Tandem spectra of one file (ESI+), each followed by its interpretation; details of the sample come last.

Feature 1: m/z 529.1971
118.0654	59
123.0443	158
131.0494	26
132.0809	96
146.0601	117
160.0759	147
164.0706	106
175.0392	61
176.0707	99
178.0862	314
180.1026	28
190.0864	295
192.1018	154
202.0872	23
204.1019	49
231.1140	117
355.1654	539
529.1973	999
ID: Fragments with one fitting formula: 132.0809 C9H10N+, 123.0443 C7H7O2+, 118.0654 C8H8N+. Eluted at 144 s.

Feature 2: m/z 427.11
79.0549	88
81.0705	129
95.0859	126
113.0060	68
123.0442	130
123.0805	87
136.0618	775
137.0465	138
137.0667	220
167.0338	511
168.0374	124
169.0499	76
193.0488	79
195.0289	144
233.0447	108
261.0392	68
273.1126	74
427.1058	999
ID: Fragments with one fitting formula: 169.0499 C8H9O4+, 137.0465 C5H5N4O+, 136.0618 C5H6N5+, 123.0805 C8H11O+, 123.0442 C7H7O2+, 95.0859 C7H11+, 81.0705 C6H9+. Commonly read as 136.0618 (protonated adenine), though other structures fit. Eluted at 149 s.

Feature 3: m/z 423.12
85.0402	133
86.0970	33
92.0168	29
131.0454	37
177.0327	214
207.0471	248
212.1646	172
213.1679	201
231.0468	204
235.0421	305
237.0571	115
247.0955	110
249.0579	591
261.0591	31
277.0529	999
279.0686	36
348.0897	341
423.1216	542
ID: Fragments with one fitting formula: 85.0402 C3H5N2O+. Eluted at 151 s.

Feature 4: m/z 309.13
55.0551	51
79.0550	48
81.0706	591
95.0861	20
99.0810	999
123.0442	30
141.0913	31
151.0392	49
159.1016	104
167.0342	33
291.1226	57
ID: Fragments with one fitting formula: 159.1016 C8H15O3+, 99.0810 C6H11O+. Eluted at 165 s.

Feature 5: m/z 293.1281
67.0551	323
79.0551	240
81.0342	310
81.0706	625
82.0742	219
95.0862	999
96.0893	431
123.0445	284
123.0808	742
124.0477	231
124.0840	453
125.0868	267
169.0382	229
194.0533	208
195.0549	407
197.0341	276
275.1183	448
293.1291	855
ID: Fragments with one fitting formula: 123.0808 C8H11O+, 123.0445 C7H7O2+, 95.0862 C7H11+. Eluted at 183 s.

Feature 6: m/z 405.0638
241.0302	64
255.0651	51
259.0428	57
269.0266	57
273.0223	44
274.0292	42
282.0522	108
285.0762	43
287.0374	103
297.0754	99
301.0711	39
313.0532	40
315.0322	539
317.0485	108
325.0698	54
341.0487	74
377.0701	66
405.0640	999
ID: Unknown. Eluted at 184 s.

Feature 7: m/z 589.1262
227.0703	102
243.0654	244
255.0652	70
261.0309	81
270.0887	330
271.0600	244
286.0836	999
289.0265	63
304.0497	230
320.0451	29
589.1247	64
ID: Unassigned. Eluted at 190 s.

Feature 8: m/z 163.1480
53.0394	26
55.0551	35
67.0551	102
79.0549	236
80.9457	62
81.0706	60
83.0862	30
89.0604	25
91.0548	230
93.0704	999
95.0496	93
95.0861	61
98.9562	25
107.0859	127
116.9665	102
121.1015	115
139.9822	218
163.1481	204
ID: Fragments with one fitting formula: 121.1015 C9H13+, 107.0859 C8H11+, 95.0861 C7H11+, 93.0704 C7H9+, 91.0548 C7H7+. Commonly read as 91.0548 (benzyl or tropylium), though other structures fit. Eluted at 192 s.

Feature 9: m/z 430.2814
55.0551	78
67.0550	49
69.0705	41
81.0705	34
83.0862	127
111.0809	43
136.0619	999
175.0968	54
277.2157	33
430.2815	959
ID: Fragments with one fitting formula: 136.0619 C5H6N5+. Commonly read as 136.0619 (protonated adenine), though other structures fit. Eluted at 209 s.

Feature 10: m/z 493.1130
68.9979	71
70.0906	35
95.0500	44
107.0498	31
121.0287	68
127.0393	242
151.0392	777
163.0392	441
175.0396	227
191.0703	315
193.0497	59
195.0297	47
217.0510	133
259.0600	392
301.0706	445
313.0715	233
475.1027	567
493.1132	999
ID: Fragments with one fitting formula: 127.0393 C6H7O3+. Eluted at 217 s.

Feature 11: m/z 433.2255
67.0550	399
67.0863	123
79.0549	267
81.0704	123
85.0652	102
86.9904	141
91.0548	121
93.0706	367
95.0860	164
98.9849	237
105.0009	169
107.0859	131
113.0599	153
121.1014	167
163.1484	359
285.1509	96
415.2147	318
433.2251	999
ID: Fragments with one fitting formula: 163.1484 C12H19+, 121.1014 C9H13+, 113.0599 C6H9O2+, 107.0859 C8H11+, 95.0860 C7H11+, 91.0548 C7H7+, 85.0652 C5H9O+, 81.0704 C6H9+. Commonly read as 91.0548 (benzyl or tropylium), though other structures fit. Eluted at 221 s.

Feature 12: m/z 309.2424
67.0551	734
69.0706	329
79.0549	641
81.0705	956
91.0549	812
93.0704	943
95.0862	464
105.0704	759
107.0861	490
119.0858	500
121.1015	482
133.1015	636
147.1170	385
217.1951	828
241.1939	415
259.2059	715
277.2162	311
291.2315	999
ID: Fragments with one fitting formula: 133.1015 C10H13+, 121.1015 C9H13+, 119.0858 C9H11+, 107.0861 C8H11+, 105.0704 C8H9+, 95.0862 C7H11+, 93.0704 C7H9+, 91.0549 C7H7+. Commonly read as 91.0549 (benzyl or tropylium), though other structures fit. Eluted at 257 s.

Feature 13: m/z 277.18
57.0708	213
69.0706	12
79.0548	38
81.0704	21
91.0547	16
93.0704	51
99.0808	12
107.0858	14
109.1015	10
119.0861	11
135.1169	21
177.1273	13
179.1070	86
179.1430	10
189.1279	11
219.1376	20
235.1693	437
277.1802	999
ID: Fragments with one fitting formula: 93.0704 C7H9+, 79.0548 C6H7+. Eluted at 280 s.

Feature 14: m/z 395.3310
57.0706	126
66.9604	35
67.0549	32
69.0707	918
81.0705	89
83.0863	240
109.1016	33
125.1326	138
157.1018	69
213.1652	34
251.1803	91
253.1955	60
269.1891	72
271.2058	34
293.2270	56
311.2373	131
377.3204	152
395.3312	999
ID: Fragments with one fitting formula: 157.1018 C12H13+, 125.1326 C9H17+. Eluted at 372 s.

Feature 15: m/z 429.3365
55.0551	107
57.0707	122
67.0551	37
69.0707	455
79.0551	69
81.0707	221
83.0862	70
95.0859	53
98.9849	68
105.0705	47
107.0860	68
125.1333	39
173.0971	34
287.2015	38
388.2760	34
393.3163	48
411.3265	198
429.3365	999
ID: Fragments with one fitting formula: 107.0860 C8H11+, 105.0705 C8H9+, 95.0859 C7H11+. Eluted at 373 s.

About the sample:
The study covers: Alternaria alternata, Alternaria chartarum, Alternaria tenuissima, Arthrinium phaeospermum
Mass spectrometer: Q Exactive Plus
Preparation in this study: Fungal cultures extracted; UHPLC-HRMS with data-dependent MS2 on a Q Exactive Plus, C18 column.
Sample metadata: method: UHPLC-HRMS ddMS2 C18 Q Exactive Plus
Study: environmental fungi dataset 01
